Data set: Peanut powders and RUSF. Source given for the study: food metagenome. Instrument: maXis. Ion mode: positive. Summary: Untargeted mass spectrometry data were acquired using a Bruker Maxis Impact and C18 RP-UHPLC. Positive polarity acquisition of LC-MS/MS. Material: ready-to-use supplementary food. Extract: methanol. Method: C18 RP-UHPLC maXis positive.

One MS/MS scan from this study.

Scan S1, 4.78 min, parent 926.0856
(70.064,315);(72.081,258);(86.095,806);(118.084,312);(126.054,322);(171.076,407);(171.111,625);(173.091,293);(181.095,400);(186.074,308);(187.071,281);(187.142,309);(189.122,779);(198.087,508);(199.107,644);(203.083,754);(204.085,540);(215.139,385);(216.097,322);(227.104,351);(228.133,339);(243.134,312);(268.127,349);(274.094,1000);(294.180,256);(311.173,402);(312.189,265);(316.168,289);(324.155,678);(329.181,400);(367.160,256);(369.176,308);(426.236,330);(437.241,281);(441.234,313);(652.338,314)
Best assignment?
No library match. No confident formula. Low-mass fragments fit 118.084 C5H12NO2+, 86.095 C5H12N+, 72.081 C4H10N+, 70.064 C4H8N+.
